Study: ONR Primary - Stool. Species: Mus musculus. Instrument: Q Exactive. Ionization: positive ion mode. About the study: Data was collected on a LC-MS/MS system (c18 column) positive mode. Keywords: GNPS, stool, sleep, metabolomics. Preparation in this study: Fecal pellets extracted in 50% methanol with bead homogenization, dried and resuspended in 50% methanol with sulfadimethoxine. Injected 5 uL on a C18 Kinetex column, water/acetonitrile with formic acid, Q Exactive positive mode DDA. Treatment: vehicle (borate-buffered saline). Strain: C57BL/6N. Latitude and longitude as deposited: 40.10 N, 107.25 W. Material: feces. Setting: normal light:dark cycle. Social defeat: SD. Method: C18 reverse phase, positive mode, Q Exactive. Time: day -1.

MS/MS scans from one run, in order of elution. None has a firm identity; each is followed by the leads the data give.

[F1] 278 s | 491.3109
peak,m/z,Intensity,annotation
1,84.0808,100,C5H10N+
2,84.8739,5,
3,128.0708,30,C6H10NO2+
4,128.1070,12,C7H14NO+
5,130.0867,31,C6H12NO2+
6,166.1592,12,C11H20N+
7,183.1858,14,C11H23N2+
8,190.9161,7,
9,196.8228,6,
10,232.7544,7,
11,255.1702,44,C13H23N2O3+
12,273.9164,7,
13,327.1960,15,C21H27O3+
14,455.2938,8,
15,463.8850,7,
16,473.3008,89,C27H41N2O5+ loss of H2O
17,479.7253,8,
18,491.3110,14,C27H43N2O6+ precursor
-> Ion formula probably C27H43N2O6+. This scan alone may not settle the call.

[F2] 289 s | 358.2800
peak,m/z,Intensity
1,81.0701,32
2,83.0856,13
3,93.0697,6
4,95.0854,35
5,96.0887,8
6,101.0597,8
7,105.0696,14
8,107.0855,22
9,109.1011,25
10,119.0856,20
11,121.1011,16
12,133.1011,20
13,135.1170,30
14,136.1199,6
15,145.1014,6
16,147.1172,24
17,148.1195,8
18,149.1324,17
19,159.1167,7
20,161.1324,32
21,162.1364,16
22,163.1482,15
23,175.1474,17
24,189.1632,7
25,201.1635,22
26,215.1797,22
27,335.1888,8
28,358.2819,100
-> Fragments with one fitting formula: 149.1324 C11H17+, 147.1172 C11H15+, 145.1014 C11H13+, 135.1170 C10H15+, 133.1011 C10H13+, 121.1011 C9H13+, 119.0856 C9H11+, 109.1011 C8H13+, 107.0855 C8H11+, 105.0696 C8H9+, 101.0597 C5H9O2+, 95.0854 C7H11+, 93.0697 C7H9+, 83.0856 C6H11+, 81.0701 C6H9+.

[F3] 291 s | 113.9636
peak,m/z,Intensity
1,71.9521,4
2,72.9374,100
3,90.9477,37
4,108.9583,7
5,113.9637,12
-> Reads as iron adduct ion (FeC2H4NO+).

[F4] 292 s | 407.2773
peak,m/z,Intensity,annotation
1,81.0701,17,C6H9+
2,95.0854,30,C7H11+
3,109.1010,19,C8H13+
4,119.0854,28,C9H11+
5,121.1010,26,C9H13+
6,144.9813,18,
7,159.1171,31,C12H15+
8,171.0474,21,
9,175.1114,20,C12H15O+
10,185.1321,28,C14H17+
11,191.1427,19,C13H19O+
12,240.9693,22,
13,335.2356,37,C24H31O+ loss of H8O4
14,336.8029,24,
15,353.2482,100,C24H33O2+ loss of 3 H2O
16,371.2601,30,
-> Likely formula C24H38O5 ([M+H]+, ion C24H39O5+). Class: Steroids and steroid derivatives.
Ranked candidates for C24H38O5 [M+H]+: 3-alpha-7-beta-12-keto, CC(CCC(=O)O)C1CCC2C3C(O)CC4CC(O)CCC4(C)C3CC(=O)C12C (0.09) | 2beta,3beta-Dihydroxy-6-oxo-5alpha-cholan-24-oic Acid, CC(CCC(=O)O)C1CCC2C3CC(=O)C4CC(O)C(O)CC4(C)C3CCC12C (0.04) | 7-Ketodeoxycholic acid, CC(CCC(=O)O)C1CCC2C3C(=O)CC4CC(O)CCC4(C)C3CC(O)C12C (0.04) | CC(CCC(=O)O)C1CCC2C(CC=O)C(C3(C)CCC(O)CC3=O)CCC12C (0.03) | something else (0.80)

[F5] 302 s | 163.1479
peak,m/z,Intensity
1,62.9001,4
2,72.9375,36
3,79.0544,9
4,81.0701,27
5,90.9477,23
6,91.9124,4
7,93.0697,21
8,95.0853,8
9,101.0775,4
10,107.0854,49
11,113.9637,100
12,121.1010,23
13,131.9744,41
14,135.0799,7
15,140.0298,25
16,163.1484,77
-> Ion formula C12H19+; adduct and structure open. This scan alone may not settle the call.

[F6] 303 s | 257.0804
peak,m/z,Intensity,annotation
1,91.9122,12,
2,131.0491,37,C9H7O+
3,140.0688,10,
4,145.8098,6,
5,153.0187,52,C7H5O4+
6,159.1176,9,
7,257.0806,100,C15H13O4+ precursor
-> [M+H]+ of C15H12O4; best candidate, uncertain: Pinocembrin, O=C1CC(c2ccccc2)Oc2cc(O)cc(O)c21.
Ranked candidates for C15H12O4 [M+H]+: Pinocembrin, O=C1CC(c2ccccc2)Oc2cc(O)cc(O)c21 (0.55) | Pinocembrin chalcone, O=C(C=Cc1ccccc1)c1c(O)cc(O)cc1O (0.14) | something else (0.31)

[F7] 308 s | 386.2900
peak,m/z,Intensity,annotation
1,81.0701,15,C6H9+
2,85.0290,14,C4H5O2+
3,95.0856,97,C7H11+
4,109.1012,67,C8H13+
5,229.1084,100,
6,230.1160,28,
7,231.1236,57,C11H19O5+
8,333.7077,16,
9,386.2910,92,C21H40NO5+ precursor
-> Ion formula C21H40NO5+; adduct and structure open. This scan alone may not settle the call.

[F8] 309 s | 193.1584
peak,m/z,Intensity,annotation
1,55.0549,4,C4H7+
2,57.0702,5,C4H9+
3,58.0656,30,
4,67.0545,10,C5H7+
5,79.0544,8,C6H7+
6,81.0700,19,C6H9+
7,84.0130,4,
8,91.0539,7,C7H7+
9,93.0700,19,C7H9+
10,94.8856,4,
11,95.0857,45,C7H11+ loss of C6H10O
12,105.0700,27,C8H9+ loss of C5H12O
13,107.0857,26,C8H11+ loss of C5H10O
14,109.1012,25,C8H13+ loss of C5H8O
15,119.0856,40,C9H11+ loss of C4H10O
16,121.1014,7,C9H13+ loss of C4H8O
17,123.0804,7,C8H11O+ loss of C5H10
18,133.1007,41,C10H13+ loss of C3H8O
19,135.0440,96,
20,135.1168,18,C10H15+ loss of C3H6O
21,137.0961,6,C9H13O+ loss of C4H8
22,147.1170,29,C11H15+ loss of C2H6O
23,149.1324,28,C11H17+ loss of C2H4O
24,150.8053,5,
25,175.1483,96,C13H19+ loss of H2O
26,193.1588,100,C13H21O+ precursor
-> Likely formula C13H20O ([M+H]+, ion C13H21O+).

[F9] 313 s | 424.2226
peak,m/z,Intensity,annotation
1,84.0808,43,C5H10N+
2,86.0966,9,C5H12N+
3,105.0697,10,C8H9+
4,120.0808,100,C8H10N+
5,130.0651,16,C9H8N+
6,148.0756,70,C9H10NO+
7,166.0865,4,C9H12NO2+
8,186.1278,39,C13H16N+
9,214.1224,8,C14H16NO+
10,222.1278,8,C16H16N+
11,231.1492,58,C14H19N2O+
12,277.1545,54,C15H21N2O3+
13,333.1956,26,C22H25N2O+ loss of C2H5NO3
14,379.2021,26,C23H27N2O3+ loss of CH3NO
-> Likely formula C24H29N3O4 ([M+H]+, ion C24H30N3O4+). Class: Carboxylic acids and derivatives.

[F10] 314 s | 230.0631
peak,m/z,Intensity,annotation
1,53.0140,1,
2,63.9260,1,
3,84.9595,2,
4,91.9125,1,
5,109.1019,1,
6,124.0869,2,
7,148.0871,3,
8,170.2085,1,
9,189.1135,2,
10,196.0930,4,
11,202.0320,15,C11H8NOS+ loss of C2H4
12,230.0634,100,C13H12NOS+ precursor
-> Likely formula C13H11NOS ([M+H]+, ion C13H12NOS+). This scan alone may not settle the call.
Ranked candidates for C13H11NOS [M+H]+: CCN1C(=O)c2cccc3c(S)ccc1c23 (in silico) (0.11) | something else (0.89)

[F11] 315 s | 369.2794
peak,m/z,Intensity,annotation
1,81.0700,21,C6H9+
2,87.8617,4,
3,93.0702,5,C7H9+
4,95.0857,7,C7H11+
5,102.0751,4,
6,107.0858,6,C8H11+
7,115.0753,8,C6H11O2+
8,123.1171,5,C9H15+
9,133.1013,9,C10H13+
10,145.1012,8,C11H13+
11,151.8591,5,
12,159.1171,20,C12H15+
13,161.1328,10,C12H17+
14,173.1322,8,C13H17+
15,175.1484,6,C13H19+
16,185.1329,9,C14H17+
17,202.9253,4,
18,213.1629,6,C16H21+
19,369.2793,100,C25H37O2+ precursor
-> Likely formula C25H40O4 ([M+H-2H2O]+, ion C25H37O2+). Class: Steroids and steroid derivatives.

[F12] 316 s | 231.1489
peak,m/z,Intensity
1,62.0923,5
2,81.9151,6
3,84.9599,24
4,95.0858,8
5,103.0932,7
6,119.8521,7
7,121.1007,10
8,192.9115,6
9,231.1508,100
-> Fragments with one fitting formula: 121.1007 C9H13+, 95.0858 C7H11+.

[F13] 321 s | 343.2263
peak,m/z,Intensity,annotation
1,57.9314,4,
2,60.0813,7,
3,85.0285,100,C4H5O2+
4,95.0855,7,C7H11+
5,107.0858,9,C8H11+
6,121.9403,4,
7,129.0055,5,
8,161.1324,10,C12H17+
9,175.1479,9,C13H19+
10,279.2112,9,C21H27+ loss of CH2O2 + H2O
11,285.2078,9,
12,325.2152,11,C22H29O2+ loss of H2O
13,343.2270,32,C22H31O3+ precursor
-> Ion formula C22H31O3+; adduct and structure open. This scan alone may not settle the call.

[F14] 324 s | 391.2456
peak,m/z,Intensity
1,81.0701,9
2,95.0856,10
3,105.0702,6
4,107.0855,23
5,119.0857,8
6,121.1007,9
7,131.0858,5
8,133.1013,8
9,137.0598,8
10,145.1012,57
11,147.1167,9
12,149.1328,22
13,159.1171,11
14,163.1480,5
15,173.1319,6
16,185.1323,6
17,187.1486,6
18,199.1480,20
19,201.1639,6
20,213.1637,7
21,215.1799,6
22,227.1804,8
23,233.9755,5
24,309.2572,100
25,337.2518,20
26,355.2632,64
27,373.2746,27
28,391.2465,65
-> Likely formula C21H36O5 ([M+Na]+, ion C21H36NaO5+).

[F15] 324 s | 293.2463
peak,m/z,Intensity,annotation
1,55.0546,9,C4H7+
2,57.0704,9,C4H9+
3,67.0546,65,C5H7+
4,69.0701,23,C5H9+
5,81.0699,93,C6H9+
6,83.0856,11,C6H11+
7,93.0699,24,C7H9+
8,95.0855,100,C7H11+
9,107.0856,23,C8H11+
10,109.1009,51,C8H13+
11,121.1011,14,C9H13+
12,123.1166,26,C9H15+
13,131.0851,12,C10H11+
14,133.1014,9,C10H13+
15,135.0798,7,C9H11O+
16,135.1169,8,C10H15+
17,137.0959,52,C9H13O+
18,137.1322,25,C10H17+
19,147.1171,11,C11H15+
20,149.0958,10,C10H13O+
21,151.1117,26,C10H15O+
22,159.1164,7,C12H15+
23,173.1325,10,
24,243.2128,7,
25,252.1238,7,
26,261.2213,7,C18H29O+ loss of CH4O
27,275.2008,11,
28,275.2549,7,
-> Tentatively the lipid FA 18:3 methyl ester (C19H32O2, [M+H]+).
